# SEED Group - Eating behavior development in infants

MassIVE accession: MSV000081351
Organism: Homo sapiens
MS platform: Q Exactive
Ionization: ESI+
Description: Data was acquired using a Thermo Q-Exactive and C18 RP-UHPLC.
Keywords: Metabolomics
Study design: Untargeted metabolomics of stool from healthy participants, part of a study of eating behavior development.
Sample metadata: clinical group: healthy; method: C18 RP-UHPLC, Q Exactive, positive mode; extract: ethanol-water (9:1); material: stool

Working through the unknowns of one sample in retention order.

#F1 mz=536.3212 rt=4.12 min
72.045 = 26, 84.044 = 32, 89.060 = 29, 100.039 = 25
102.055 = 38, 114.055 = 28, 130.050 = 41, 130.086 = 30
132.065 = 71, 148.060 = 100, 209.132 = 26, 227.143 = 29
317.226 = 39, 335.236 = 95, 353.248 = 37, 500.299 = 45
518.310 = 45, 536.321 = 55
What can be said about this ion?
C29H46NO8+; most likely C29H45NO8 as [M+H]+. No structure assigned. Likely class: Steroids and steroid derivatives.
Peak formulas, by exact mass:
72.045 = C3H6NO+
84.044 = C4H6NO+
100.039 = C4H6NO2+
102.055 = C4H8NO2+
114.055 = C5H8NO2+
130.050 = C5H8NO3+
130.086 = C6H12NO2+
132.065 = C5H10NO3+
148.060 = C5H10NO4+
209.132 = C16H17+
227.143 = C16H19O+
353.248 = C24H33O2+
500.299 = C29H42NO6+ loss of 2 H2O
518.310 = C29H44NO7+ loss of H2O
536.321 = precursor

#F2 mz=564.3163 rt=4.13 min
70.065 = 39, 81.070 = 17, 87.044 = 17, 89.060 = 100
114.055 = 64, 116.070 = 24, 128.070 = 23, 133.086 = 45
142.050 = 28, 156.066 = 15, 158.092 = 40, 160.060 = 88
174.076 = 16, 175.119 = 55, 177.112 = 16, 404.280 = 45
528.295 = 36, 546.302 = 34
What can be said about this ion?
Mass differences fit 2 H2O to 528.295. Fragments with one fitting formula: 160.060 C6H10NO4+, 158.092 C6H12N3O2+, 156.066 C7H10NO3+, 142.050 C6H8NO3+, 128.070 C6H10NO2+, 116.070 C5H10NO2+, 114.055 C5H8NO2+, 89.060 C4H9O2+, 87.044 C4H7O2+, 81.070 C6H9+, 70.065 C4H8N+. Possible markers: 89.060 (polyethylene glycol unit), 70.065 (proline immonium). Formula: undetermined. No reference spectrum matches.

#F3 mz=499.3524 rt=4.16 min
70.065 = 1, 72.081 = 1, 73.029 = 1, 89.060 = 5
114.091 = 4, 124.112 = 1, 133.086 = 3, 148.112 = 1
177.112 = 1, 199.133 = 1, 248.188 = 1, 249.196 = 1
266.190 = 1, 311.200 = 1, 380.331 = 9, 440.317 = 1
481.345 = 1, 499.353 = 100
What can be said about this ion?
Ion formula probably C30H47N2O4+.
Peak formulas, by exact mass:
70.065 = C4H8N+
72.081 = C4H10N+
73.029 = C3H5O2+
114.091 = C6H12NO+
124.112 = C8H14N+
148.112 = C10H14N+
199.133 = C11H19O3+
248.188 = C15H24N2O+•
249.196 = C15H25N2O+
266.190 = C19H24N+
311.200 = C21H27O2+
380.331 = C27H42N+
440.317 = C28H42NO3+ loss of C2H5NO
499.353 = precursor

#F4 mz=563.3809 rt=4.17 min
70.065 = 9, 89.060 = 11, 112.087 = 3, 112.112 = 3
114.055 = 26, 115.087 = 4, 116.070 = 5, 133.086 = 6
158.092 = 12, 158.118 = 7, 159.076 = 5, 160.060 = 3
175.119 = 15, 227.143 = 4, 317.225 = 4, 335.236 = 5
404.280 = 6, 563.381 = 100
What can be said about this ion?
Ion formula probably C30H51N4O6+.
Peak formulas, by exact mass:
70.065 = C4H8N+
112.087 = C5H10N3+
112.112 = C7H14N+
114.055 = C5H8NO2+
115.087 = C5H11N2O+
116.070 = C5H10NO2+
158.092 = C6H12N3O2+
158.118 = C8H16NO2+
159.076 = C6H11N2O3+
160.060 = C6H10NO4+
175.119 = C6H15N4O2+
227.143 = C16H19O+
404.280 = C24H38NO4+
563.381 = precursor

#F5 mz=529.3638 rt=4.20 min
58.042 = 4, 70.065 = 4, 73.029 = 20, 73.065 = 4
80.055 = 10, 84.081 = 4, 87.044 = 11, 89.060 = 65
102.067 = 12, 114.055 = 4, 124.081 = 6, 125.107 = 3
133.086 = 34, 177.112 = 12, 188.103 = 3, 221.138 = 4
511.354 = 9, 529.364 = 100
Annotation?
Mass differences fit H2O to 511.354. Fragments with one fitting formula: 125.107 C7H13N2+, 114.055 C5H8NO2+, 89.060 C4H9O2+, 87.044 C4H7O2+, 84.081 C5H10N+, 73.065 C4H9O+, 73.029 C3H5O2+, 70.065 C4H8N+. Possible markers: 89.060 (polyethylene glycol unit). Formula: undetermined. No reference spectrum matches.

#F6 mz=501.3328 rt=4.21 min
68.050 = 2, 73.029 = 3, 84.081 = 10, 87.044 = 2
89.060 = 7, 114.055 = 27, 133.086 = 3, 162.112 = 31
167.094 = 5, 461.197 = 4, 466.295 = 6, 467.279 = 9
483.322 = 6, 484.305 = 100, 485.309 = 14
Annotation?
Ion formula probably C29H45N2O5+.
Peak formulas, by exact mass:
84.081 = C5H10N+
114.055 = C5H8NO2+
162.112 = C7H16NO3+
466.295 = C29H40NO4+ loss of H2O + NH3
483.322 = C29H43N2O4+ loss of H2O
484.305 = C29H42NO5+ loss of NH3

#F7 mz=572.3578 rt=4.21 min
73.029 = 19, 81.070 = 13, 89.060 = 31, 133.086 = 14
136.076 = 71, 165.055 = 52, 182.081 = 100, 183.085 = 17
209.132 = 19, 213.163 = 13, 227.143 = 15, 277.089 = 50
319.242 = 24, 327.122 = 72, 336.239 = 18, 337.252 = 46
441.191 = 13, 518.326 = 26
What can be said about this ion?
[M+H]+ of C33H49NO7; probably Tyr-CA, CC(CCC(=O)NC(Cc1ccc(O)cc1)C(=O)O)C1CCC2C3C(O)CC4CC(O)CCC4(C)C3CC(O)C12C or a near isomer. Likely class: Steroids and steroid derivatives.
Candidates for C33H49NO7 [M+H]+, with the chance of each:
0.25 Tyr-CA, CC(CCC(=O)NC(Cc1ccc(O)cc1)C(=O)O)C1CCC2C3C(O)CC4CC(O)CCC4(C)C3CC(O)C12C
0.75 other
Peak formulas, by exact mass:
73.029 = C3H5O2+
81.070 = C6H9+
136.076 = C8H10NO+
165.055 = C9H9O3+
182.081 = C9H12NO3+
209.132 = C16H17+
213.163 = C16H21+
227.143 = C16H19O+
277.089 = C21H11N+•
319.242 = C24H31+
327.122 = C19H19O5+
336.239 = C16H34NO6+
337.252 = C24H33O+
518.326 = C33H44NO4+ loss of 3 H2O

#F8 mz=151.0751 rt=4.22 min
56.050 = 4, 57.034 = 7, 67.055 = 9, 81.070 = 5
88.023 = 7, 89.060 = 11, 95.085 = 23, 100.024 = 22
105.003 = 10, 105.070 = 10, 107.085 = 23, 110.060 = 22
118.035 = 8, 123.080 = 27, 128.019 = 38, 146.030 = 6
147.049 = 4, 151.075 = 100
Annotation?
Composition C9H11O2+; not identified further.

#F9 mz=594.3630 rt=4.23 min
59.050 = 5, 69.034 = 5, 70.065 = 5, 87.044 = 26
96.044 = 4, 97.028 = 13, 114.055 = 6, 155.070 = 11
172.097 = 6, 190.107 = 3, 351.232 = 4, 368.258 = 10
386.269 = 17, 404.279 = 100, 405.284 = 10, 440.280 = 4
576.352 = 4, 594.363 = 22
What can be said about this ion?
Ion formula probably C32H52NO9+.
Candidates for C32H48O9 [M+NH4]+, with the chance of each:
0.30 Oleandrin, COC1CC(OC2CCC3(C)C(CCC4C3CCC3(C)C(C5=CC(=O)OC5)C(OC(C)=O)CC43O)C2)OC(C)C1O
0.05 COC1CC(OC2CCC3(C)C(CCC4C3CCC3(C)C(C5=CC(=O)OC5)CC(OC(C)=O)C43O)C2)OC(C)C1O
0.65 other
Peak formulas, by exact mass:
59.050 = C3H7O+
69.034 = C4H5O+
70.065 = C4H8N+
87.044 = C4H7O2+
96.044 = C5H6NO+
97.028 = C5H5O2+
114.055 = C5H8NO2+
155.070 = C8H11O3+
172.097 = C8H14NO3+
368.258 = C24H34NO2+
386.269 = C24H36NO3+
404.279 = C24H38NO4+
594.363 = precursor

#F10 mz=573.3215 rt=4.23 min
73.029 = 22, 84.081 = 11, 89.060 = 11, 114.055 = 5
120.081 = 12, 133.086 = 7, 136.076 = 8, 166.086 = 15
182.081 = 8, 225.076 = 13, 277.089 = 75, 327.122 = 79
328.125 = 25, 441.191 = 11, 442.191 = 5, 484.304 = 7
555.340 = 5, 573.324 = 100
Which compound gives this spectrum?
Fragments with one fitting formula: 136.076 C8H10NO+, 120.081 C8H10N+, 114.055 C5H8NO2+, 89.060 C4H9O2+, 84.081 C5H10N+, 73.029 C3H5O2+. Formula: undetermined. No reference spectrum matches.

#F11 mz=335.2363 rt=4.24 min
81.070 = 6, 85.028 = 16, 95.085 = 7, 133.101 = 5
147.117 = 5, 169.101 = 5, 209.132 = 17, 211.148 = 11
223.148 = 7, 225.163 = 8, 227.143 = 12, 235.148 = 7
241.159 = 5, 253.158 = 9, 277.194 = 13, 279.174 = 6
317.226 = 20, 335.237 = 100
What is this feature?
Ion formula probably C24H31O+.
Peak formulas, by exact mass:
81.070 = C6H9+
95.085 = C7H11+
147.117 = C11H15+
169.101 = C13H13+
209.132 = C16H17+
211.148 = C16H19+
223.148 = C17H19+
225.163 = C17H21+
227.143 = C16H19O+
235.148 = C18H19+
241.159 = C17H21O+ loss of C7H10
253.158 = C18H21O+ loss of C6H10
277.194 = C21H25+ loss of C3H6O
279.174 = C20H23O+ loss of C4H8
317.226 = C24H29+ loss of H2O
335.237 = precursor

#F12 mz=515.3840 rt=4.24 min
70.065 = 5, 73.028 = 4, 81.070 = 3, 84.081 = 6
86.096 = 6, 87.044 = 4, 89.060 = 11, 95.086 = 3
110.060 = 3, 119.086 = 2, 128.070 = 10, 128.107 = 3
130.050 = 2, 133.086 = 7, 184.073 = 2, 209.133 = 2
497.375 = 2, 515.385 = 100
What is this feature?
Ion formula probably C31H51N2O4+.
Peak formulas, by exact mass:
70.065 = C4H8N+
73.028 = C3H5O2+
81.070 = C6H9+
84.081 = C5H10N+
86.096 = C5H12N+
87.044 = C4H7O2+
95.086 = C7H11+
110.060 = C6H8NO+
119.086 = C9H11+
128.070 = C6H10NO2+
128.107 = C7H14NO+
130.050 = C5H8NO3+
184.073 = C9H12O4+•
209.133 = C16H17+
497.375 = C31H49N2O3+ loss of H2O
515.385 = precursor

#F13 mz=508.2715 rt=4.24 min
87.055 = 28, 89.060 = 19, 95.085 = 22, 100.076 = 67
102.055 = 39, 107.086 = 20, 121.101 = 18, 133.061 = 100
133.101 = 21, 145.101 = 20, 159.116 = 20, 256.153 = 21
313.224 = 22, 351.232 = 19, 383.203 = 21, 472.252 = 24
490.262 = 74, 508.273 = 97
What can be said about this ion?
Ion formula probably C27H42NO6S+.
Peak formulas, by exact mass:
95.085 = C7H11+
100.076 = C5H10NO+
102.055 = C4H8NO2+
107.086 = C8H11+
121.101 = C9H13+
145.101 = C11H13+
159.116 = C12H15+
256.153 = C13H22NO4+
351.232 = C24H31O2+
383.203 = C24H31O2S+
472.252 = C27H38NO4S+ loss of 2 H2O
490.262 = C27H40NO5S+ loss of H2O
508.273 = precursor

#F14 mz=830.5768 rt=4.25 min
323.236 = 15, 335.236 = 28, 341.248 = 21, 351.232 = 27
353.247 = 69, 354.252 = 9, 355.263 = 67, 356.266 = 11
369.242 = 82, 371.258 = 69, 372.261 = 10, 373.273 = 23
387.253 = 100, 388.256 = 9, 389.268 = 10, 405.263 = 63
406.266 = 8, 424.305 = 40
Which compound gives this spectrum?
Ion formula probably C48H80NO10+.
Peak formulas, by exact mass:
323.236 = C23H31O+
335.236 = C24H31O+
341.248 = C23H33O2+
351.232 = C24H31O2+
353.247 = C24H33O2+
355.263 = C24H35O2+
369.242 = C24H33O3+
371.258 = C24H35O3+
373.273 = C24H37O3+
387.253 = C24H35O4+
389.268 = C24H37O4+
405.263 = C24H37O5+
424.305 = C24H42NO5+

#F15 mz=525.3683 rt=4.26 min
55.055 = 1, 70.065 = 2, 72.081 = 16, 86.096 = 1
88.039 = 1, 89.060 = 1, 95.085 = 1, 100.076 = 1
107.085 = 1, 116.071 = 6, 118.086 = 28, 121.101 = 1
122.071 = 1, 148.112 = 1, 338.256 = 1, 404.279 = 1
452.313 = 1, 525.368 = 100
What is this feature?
Ion formula probably C32H49N2O4+.
Peak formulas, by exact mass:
70.065 = C4H8N+
72.081 = C4H10N+
100.076 = C5H10NO+
116.071 = C5H10NO2+
118.086 = C5H12NO2+
525.368 = precursor

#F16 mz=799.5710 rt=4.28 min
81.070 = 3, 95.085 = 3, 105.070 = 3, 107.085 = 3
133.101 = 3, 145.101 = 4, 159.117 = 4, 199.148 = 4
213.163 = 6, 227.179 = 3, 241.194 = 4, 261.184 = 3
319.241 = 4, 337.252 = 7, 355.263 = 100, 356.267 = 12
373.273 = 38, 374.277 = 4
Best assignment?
Ion formula probably C48H79O9+. Another ion of the same compound would help confirm this.
Peak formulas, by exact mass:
159.117 = C12H15+
213.163 = C16H21+
337.252 = C24H33O+
355.263 = C24H35O2+
373.273 = C24H37O3+

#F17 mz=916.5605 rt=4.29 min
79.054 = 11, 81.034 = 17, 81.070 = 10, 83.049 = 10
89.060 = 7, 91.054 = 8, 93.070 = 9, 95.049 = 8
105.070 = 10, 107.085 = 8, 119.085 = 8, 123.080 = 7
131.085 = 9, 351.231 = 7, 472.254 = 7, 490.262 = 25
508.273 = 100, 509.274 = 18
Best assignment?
Ion formula probably C47H82NO16+.

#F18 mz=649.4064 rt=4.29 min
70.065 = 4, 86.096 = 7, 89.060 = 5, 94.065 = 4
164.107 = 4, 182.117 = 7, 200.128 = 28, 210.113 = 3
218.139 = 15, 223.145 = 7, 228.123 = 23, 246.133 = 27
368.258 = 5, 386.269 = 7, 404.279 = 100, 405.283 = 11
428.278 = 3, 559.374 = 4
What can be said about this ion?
Ion formula probably C35H57N2O9+.
Peak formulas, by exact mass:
70.065 = C4H8N+
86.096 = C5H12N+
164.107 = C10H14NO+
182.117 = C10H16NO2+
200.128 = C10H18NO3+
218.139 = C10H20NO4+
223.145 = C12H19N2O2+
228.123 = C11H18NO4+
246.133 = C11H20NO5+
368.258 = C24H34NO2+
386.269 = C24H36NO3+
404.279 = C24H38NO4+
559.374 = C32H51N2O6+ loss of C3H6O3

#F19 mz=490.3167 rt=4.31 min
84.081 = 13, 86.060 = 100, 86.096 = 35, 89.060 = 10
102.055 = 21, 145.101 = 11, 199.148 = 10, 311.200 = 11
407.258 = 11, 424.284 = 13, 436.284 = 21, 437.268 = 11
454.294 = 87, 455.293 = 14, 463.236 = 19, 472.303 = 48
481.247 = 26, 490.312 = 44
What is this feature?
Ion formula probably C28H44NO6+.
Peak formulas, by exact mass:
84.081 = C5H10N+
86.060 = C4H8NO+
86.096 = C5H12N+
102.055 = C4H8NO2+
145.101 = C11H13+
199.148 = C15H19+
311.200 = C21H27O2+
407.258 = C27H35O3+ loss of CH9NO3
424.284 = C27H38NO3+ loss of CH6O3
436.284 = C28H38NO3+ loss of 3 H2O
437.268 = C28H37O4+ loss of 2 H2O + NH3
454.294 = C28H40NO4+ loss of 2 H2O
490.312 = precursor

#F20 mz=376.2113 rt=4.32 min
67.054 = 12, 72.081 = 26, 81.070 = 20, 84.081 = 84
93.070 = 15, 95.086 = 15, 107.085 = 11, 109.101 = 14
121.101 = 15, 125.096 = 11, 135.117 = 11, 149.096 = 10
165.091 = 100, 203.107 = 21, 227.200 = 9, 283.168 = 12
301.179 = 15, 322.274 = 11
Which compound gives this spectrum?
Mass differences fit C2H5NO2 to 301.179. Tentative formulas, best first: C21H30NO5+ 0.83. Under C21H30NO5+: peaks explained: 301.179 C19H25O3+, 283.168 C19H23O2+, 203.107 C13H15O2+, 165.091 C10H13O2+, 149.096 C10H13O+, 135.117 C10H15+, 125.096 C8H13O+, 121.101 C9H13+, 109.101 C8H13+, 107.085 C8H11+, 95.086 C7H11+, 93.070 C7H9+, 81.070 C6H9+, 67.054 C5H7+. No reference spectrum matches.

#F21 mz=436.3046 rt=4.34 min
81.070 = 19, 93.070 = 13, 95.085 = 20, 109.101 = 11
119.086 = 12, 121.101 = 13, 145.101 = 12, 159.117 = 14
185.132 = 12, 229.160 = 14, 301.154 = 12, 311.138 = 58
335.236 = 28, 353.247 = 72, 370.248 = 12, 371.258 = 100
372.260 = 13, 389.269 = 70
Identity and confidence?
Ion formula probably C25H42NO5+. Another ion of the same compound would help confirm this.
Peak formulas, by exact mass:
81.070 = C6H9+
93.070 = C7H9+
95.085 = C7H11+
109.101 = C8H13+
119.086 = C9H11+
121.101 = C9H13+
145.101 = C11H13+
159.117 = C12H15+
185.132 = C14H17+
335.236 = C24H31O+
353.247 = C24H33O2+ loss of CH9NO3
371.258 = C24H35O3+ loss of CH7NO2
389.269 = C24H37O4+ loss of CH5NO

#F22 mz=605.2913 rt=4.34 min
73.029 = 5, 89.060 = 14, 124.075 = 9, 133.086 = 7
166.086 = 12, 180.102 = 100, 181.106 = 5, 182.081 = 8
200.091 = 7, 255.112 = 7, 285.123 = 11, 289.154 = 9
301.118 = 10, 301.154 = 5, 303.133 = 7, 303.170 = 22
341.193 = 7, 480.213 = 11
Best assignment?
Fragments with one fitting formula: 89.060 C4H9O2+, 73.029 C3H5O2+. Formula: undetermined. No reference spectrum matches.

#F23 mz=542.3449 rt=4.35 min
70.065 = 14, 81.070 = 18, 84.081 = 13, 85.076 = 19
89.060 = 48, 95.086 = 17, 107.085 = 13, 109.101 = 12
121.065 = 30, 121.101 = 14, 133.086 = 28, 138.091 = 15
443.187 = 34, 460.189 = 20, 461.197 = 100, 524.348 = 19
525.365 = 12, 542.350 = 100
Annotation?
Fragments with one fitting formula: 138.091 C8H12NO+, 121.101 C9H13+, 121.065 C8H9O+, 109.101 C8H13+, 107.085 C8H11+, 95.086 C7H11+, 89.060 C4H9O2+, 85.076 C4H9N2+, 84.081 C5H10N+, 81.070 C6H9+, 70.065 C4H8N+. Possible markers: 89.060 (polyethylene glycol unit). Formula: undetermined. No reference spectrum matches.

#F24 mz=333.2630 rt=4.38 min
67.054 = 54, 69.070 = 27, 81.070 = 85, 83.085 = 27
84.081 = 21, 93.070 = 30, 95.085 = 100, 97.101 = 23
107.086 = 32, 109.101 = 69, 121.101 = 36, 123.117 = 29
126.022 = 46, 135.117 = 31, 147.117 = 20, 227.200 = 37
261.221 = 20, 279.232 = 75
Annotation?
Mass differences fit 3 H2O to 279.232. Fragments with one fitting formula: 123.117 C9H15+, 121.101 C9H13+, 109.101 C8H13+, 107.086 C8H11+, 97.101 C7H13+, 95.085 C7H11+, 93.070 C7H9+, 84.081 C5H10N+, 83.085 C6H11+, 81.070 C6H9+, 69.070 C5H9+, 67.054 C5H7+. Possible markers: 84.081 (lysine or pipecolate immonium). Formula: undetermined. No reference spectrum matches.

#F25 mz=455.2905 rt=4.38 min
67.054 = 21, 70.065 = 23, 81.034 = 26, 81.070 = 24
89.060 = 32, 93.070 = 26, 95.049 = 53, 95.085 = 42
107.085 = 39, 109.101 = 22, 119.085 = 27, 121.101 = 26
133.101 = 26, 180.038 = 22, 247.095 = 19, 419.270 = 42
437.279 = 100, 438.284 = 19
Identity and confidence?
Mass differences fit 2 H2O to 419.270. Tentative formulas, best first: C27H39N2O4+ 0.69. The first would be C27H38N2O4 as [M+H]+. Under C27H39N2O4+: peaks explained: 437.279 C27H37N2O3+, 419.270 C27H35N2O2+, 247.095 C14H15O4+, 121.101 C9H13+, 119.085 C9H11+, 109.101 C8H13+, 107.085 C8H11+, 95.085 C7H11+, 95.049 C6H7O+, 93.070 C7H9+, 81.070 C6H9+, 81.034 C5H5O+, 70.065 C4H8N+, 67.054 C5H7+. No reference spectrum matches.
